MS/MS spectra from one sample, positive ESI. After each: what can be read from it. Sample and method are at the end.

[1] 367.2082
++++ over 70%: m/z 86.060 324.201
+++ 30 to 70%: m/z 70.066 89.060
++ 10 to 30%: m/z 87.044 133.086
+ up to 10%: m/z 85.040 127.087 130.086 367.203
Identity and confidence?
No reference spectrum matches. Ranked ion formulas (unconfirmed): C15H31N2O8+ 0.48. Low-mass fragments fit 133.086 C6H13O3+, 130.086 C6H12NO2+, 127.087 C6H11N2O+, 89.060 C4H9O2+, 87.044 C4H7O2+, 86.060 C4H8NO+, 85.040 C3H5N2O+, 70.066 C4H8N+. Commonly read as 133.086 (polyethylene glycol unit), 89.060 (polyethylene glycol unit), 70.066 (proline immonium), though other structures fit. Elutes at 2.0 min.

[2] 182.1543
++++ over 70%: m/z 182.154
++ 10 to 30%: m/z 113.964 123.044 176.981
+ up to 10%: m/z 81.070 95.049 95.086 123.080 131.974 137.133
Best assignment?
Best ion formula, uncertain: C11H20NO+. Another ion of the same compound would help confirm this. Elutes at 4.3 min.

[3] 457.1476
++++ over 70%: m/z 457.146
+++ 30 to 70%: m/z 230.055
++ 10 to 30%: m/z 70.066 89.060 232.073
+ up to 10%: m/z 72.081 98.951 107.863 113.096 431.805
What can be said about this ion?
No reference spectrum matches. No formula scored well. Low-mass fragments fit 89.060 C4H9O2+, 72.081 C4H10N+, 70.066 C4H8N+. Commonly read as 89.060 (polyethylene glycol unit), 70.066 (proline immonium), though other structures fit. Elutes at 3.5 min.

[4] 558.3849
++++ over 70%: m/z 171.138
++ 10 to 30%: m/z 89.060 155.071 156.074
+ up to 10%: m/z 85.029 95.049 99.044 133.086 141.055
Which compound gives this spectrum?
Tentatively CCCCCCCC(=O)OCCOCCOCCOCCOCCOCCOCCOCCOCCO (C26H52O11, [M+NH4]+). Elutes at 5.3 min.
Fragment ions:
- 171.138 C10H19O2+
- 155.071 C8H11O3+
- 141.055 C7H9O3+
- 133.086 C6H13O3+
- 99.044 C5H7O2+
- 95.049 C6H7O+
- 89.060 C4H9O2+
- 85.029 C4H5O2+
Chance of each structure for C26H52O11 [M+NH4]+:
- CCCCCCCC(=O)OCCOCCOCCOCCOCCOCCOCCOCCOCCO, p=0.69
- CCCCC(CC)C(=O)OCCOCCOCCOCCOCCOCCOCCOCCOCCO, p=0.05
- something else, p=0.26

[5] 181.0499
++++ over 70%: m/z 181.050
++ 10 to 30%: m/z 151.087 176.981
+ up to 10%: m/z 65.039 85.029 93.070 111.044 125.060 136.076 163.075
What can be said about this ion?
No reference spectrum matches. No formula scored well. Low-mass fragments fit 125.060 C7H9O2+, 111.044 C6H7O2+, 93.070 C7H9+, 85.029 C4H5O2+, 65.039 C5H5+. Elutes at 2.2 min.

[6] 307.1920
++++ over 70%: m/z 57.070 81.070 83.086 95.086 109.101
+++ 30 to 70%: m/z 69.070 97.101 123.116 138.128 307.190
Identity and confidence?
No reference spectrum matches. Ranked ion formulas (unconfirmed): C19H23N4+ 0.70. Under C19H23N4+: peaks explained: 138.128 C9H16N+, 123.116 C9H15+, 109.101 C8H13+, 97.101 C7H13+, 95.086 C7H11+, 83.086 C6H11+, 81.070 C6H9+, 69.070 C5H9+, 57.070 C4H9+. Elutes at 4.5 min.

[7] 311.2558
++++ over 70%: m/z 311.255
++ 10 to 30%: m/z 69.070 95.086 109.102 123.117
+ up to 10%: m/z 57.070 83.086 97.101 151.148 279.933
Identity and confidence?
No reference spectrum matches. No formula scored well. Low-mass fragments fit 109.102 C8H13+, 97.101 C7H13+, 95.086 C7H11+, 83.086 C6H11+, 69.070 C5H9+, 57.070 C4H9+. Elutes at 7.6 min.

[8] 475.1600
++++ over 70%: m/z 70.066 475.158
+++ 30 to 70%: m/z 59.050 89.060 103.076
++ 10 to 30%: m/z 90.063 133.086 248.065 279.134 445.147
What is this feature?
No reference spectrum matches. No formula scored well. Low-mass fragments fit 133.086 C6H13O3+, 103.076 C5H11O2+, 89.060 C4H9O2+, 70.066 C4H8N+, 59.050 C3H7O+. Commonly read as 133.086 (polyethylene glycol unit), 89.060 (polyethylene glycol unit), 70.066 (proline immonium), though other structures fit. Elutes at 3.0 min.

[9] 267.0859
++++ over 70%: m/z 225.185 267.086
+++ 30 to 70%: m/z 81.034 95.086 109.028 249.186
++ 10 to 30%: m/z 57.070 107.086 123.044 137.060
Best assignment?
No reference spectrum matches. No formula scored well. Low-mass fragments fit 123.044 C7H7O2+, 109.028 C6H5O2+, 107.086 C8H11+, 95.086 C7H11+, 81.034 C5H5O+, 57.070 C4H9+. Elutes at 5.8 min.

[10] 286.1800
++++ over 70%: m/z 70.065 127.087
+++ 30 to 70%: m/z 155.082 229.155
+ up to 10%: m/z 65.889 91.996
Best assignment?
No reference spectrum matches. No formula scored well. Low-mass fragments fit 70.065 C4H8N+. Commonly read as 70.065 (proline immonium), though other structures fit. Elutes at 1.3 min.

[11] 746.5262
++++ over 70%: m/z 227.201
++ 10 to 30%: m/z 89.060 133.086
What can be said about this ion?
[M+NH4]+ of C36H72O14; a weak lead is CCCCCCCCCCCC(=O)OCCOCCOCCOCCOCCOCCOCCOCCOCCOCCOCCOCCO or something close to it. Likely class: Fatty Acyls. Elutes at 6.7 min.
Fragment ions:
- 227.201 C14H27O2+
- 133.086 C6H13O3+
- 89.060 C4H9O2+
Chance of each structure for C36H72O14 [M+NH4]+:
- CCCCCCCCCCCC(=O)OCCOCCOCCOCCOCCOCCOCCOCCOCCOCCOCCOCCO, p=0.70
- something else, p=0.30

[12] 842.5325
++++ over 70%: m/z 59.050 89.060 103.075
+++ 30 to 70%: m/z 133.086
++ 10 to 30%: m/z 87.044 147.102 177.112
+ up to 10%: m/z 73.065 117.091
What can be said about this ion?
C37H80NO19+; most likely C37H76O19 as [M+NH4]+. No structure assigned. Elutes at 3.6 min.
Fragment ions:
- 177.112 C8H17O4+
- 147.102 C7H15O3+
- 133.086 C6H13O3+
- 117.091 C6H13O2+
- 103.075 C5H11O2+
- 89.060 C4H9O2+
- 87.044 C4H7O2+
- 73.065 C4H9O+
- 59.050 C3H7O+
Chance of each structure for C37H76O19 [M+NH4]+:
- COCCOCCOCCOCCOCCOCCOCCOCCOCCOCCOCCOCCOCCOCCOCCOCCOCCOCCO, p=0.49
- something else, p=0.51

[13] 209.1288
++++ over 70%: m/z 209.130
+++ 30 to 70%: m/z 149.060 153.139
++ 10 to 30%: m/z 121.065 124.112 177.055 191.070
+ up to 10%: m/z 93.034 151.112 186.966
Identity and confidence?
Best ion formula, uncertain: C11H17N2O2+. Elutes at 2.7 min.
Fragment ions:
- 209.130 C11H17N2O2+ (precursor)
- 153.139 C9H17N2+
- 151.112 C10H15O+
- 149.060 C9H9O2+
- 124.112 C8H14N+
- 121.065 C8H9O+
- 93.034 C6H5O+

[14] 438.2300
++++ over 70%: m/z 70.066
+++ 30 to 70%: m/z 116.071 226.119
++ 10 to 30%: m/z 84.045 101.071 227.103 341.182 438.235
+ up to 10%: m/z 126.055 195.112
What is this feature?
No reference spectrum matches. No formula scored well. Low-mass fragments fit 126.055 C6H8NO2+, 116.071 C5H10NO2+, 101.071 C4H9N2O+, 84.045 C4H6NO+, 70.066 C4H8N+. Commonly read as 70.066 (proline immonium), though other structures fit. Elutes at 3.2 min.

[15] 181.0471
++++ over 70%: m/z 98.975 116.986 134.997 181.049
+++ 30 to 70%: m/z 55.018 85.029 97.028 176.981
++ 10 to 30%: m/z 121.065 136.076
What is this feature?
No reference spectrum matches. No formula scored well. Low-mass fragments fit 97.028 C5H5O2+, 85.029 C4H5O2+, 55.018 C3H3O+. Elutes at 3.0 min.

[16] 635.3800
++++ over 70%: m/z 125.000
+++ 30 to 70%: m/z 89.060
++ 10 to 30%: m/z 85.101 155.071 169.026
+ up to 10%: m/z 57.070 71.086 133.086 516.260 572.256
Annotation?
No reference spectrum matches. No formula scored well. Low-mass fragments fit 155.071 C8H11O3+, 89.060 C4H9O2+, 85.101 C6H13+, 71.086 C5H11+, 57.070 C4H9+. Commonly read as 89.060 (polyethylene glycol unit), though other structures fit. Elutes at 5.7 min.

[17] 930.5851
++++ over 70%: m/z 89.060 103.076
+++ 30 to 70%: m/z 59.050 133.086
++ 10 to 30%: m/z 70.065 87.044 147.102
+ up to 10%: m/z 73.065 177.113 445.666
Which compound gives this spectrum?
C41H88NO21+; most likely C41H84O21 as [M+NH4]+. No structure assigned. Elutes at 3.7 min.
Fragment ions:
- 177.113 C8H17O4+
- 147.102 C7H15O3+
- 133.086 C6H13O3+
- 103.076 C5H11O2+
- 89.060 C4H9O2+
- 87.044 C4H7O2+
- 73.065 C4H9O+
- 59.050 C3H7O+
Chance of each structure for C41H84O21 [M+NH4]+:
- COCCOCCOCCOCCOCCOCCOCCOCCOCCOCCOCCOCCOCCOCCOCCOCCOCCOCCOCCOCCO, p=0.49
- something else, p=0.51

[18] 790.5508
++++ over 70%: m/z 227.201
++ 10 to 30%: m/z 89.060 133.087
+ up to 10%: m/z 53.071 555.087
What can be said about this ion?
[M+NH4]+ of C38H76O15; a weak lead is CCCCCCCCCCCC(=O)OCCOCCOCCOCCOCCOCCOCCOCCOCCOCCOCCOCCOCCO or something close to it. Elutes at 6.7 min.
Fragment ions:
- 227.201 C14H27O2+
- 133.087 C6H13O3+
- 89.060 C4H9O2+
Chance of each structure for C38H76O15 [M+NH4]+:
- CCCCCCCCCCCC(=O)OCCOCCOCCOCCOCCOCCOCCOCCOCCOCCOCCOCCOCCO, p=0.62
- something else, p=0.38

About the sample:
Sample origin: Homo sapiens
MS platform: Q Exactive
Material: saliva
Extract: 80% methanol
Time: 12:00 h
Project: SEED - Saliva Dataset
